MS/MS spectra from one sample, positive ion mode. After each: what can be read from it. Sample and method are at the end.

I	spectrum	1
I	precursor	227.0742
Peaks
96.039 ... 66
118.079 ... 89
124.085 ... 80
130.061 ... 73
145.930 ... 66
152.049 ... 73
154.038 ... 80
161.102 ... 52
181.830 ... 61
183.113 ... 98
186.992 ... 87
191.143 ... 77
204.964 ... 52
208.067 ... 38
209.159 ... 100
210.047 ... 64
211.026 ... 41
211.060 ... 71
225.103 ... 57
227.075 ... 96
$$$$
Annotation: Tentative composition C6H12N4NaO4+. Another ion of the same compound would help confirm this. Some main peaks are unassigned, so the spectrum may be mixed. Elutes at 46 s.

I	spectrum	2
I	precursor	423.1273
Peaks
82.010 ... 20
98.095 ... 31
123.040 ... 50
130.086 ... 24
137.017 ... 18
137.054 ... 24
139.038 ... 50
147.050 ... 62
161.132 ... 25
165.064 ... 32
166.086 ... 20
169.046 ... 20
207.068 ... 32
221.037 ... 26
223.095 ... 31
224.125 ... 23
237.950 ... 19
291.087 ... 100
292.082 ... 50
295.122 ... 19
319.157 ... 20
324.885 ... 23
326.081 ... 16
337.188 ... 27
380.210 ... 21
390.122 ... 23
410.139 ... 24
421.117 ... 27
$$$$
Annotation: Tentative composition C20H23O10+. A better scan would help confirm this. Some main peaks are unassigned, so the spectrum may be mixed. Elutes at 122 s.

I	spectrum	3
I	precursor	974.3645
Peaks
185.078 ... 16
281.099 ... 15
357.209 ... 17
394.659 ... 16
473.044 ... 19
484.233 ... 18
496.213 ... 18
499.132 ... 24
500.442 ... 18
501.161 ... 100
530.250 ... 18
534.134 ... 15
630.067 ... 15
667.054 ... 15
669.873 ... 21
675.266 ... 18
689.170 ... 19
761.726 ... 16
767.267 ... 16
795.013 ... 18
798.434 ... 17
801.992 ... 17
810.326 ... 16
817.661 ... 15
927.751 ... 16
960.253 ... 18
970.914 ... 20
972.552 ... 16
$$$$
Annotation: Tentative composition C40H64NO26+. Another ion of the same compound would help confirm this. (p = 0.73). Elutes at 138 s.
Annotated peaks: 281.099 C21H13O+; 484.233 C27H34NO7+; 630.067 C16H24NO25+; 667.054 C19H23O26+; 675.266 C27H47O19+; 689.170 C25H37O22+

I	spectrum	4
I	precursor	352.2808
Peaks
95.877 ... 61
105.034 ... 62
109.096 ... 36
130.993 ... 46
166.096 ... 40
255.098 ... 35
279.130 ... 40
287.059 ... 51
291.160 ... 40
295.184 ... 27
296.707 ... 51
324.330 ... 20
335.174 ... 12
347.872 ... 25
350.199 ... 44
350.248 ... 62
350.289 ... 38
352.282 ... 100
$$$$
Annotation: Tentative composition C19H39NNaO3+. Another ion of the same compound would help confirm this. Some main peaks are unassigned, so the spectrum may be mixed. Elutes at 309 s.

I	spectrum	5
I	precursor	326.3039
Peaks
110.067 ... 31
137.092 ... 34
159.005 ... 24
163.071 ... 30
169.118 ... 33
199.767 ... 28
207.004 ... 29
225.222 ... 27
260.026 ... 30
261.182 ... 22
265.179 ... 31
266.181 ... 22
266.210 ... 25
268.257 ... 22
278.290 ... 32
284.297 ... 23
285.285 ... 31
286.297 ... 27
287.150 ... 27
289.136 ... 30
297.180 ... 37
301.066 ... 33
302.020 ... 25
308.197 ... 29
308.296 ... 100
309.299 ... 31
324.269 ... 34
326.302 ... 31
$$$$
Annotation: Tentative composition C20H40NO2+. Some main peaks are unassigned, so the spectrum may be mixed. Elutes at 325 s.

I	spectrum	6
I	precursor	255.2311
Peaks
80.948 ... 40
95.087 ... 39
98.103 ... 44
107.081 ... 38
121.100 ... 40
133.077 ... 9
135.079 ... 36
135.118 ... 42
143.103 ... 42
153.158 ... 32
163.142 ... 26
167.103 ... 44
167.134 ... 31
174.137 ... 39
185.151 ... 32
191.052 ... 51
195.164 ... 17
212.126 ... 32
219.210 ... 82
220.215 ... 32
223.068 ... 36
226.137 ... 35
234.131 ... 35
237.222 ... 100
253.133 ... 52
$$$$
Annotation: Ion formula C16H31O2+; adduct and structure open. Some main peaks are unassigned, so the spectrum may be mixed. Elutes at 372 s.

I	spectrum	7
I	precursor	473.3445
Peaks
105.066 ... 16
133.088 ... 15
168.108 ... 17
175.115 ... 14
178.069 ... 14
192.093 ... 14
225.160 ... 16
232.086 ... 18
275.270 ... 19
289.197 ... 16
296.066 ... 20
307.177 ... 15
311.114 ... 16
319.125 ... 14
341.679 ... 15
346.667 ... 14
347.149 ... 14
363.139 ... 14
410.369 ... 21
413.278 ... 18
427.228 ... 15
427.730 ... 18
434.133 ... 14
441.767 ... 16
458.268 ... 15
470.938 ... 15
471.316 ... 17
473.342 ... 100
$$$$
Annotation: Tentative composition C24H50NaO7+. Another ion of the same compound would help confirm this. Some main peaks are unassigned, so the spectrum may be mixed. Elutes at 391 s.

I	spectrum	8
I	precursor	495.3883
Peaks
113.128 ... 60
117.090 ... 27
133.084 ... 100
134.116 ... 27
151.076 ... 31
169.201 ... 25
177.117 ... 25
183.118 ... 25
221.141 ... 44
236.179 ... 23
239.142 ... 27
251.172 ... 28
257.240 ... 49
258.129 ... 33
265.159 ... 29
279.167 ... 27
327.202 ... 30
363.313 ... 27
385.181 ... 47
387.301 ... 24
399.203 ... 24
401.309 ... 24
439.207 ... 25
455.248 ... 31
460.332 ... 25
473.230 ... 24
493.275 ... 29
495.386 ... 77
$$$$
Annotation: Tentative composition C26H55O8+. Some main peaks are unassigned, so the spectrum may be mixed. Elutes at 409 s.

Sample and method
Sample origin: Homo sapiens
Acquired on: maXis
Clinical group: healthy
Method: electrospray ionization (positive), C18 reverse phase, maXis Impact
Extract: ethanol-water (1:1)
Material: skin swab
Study: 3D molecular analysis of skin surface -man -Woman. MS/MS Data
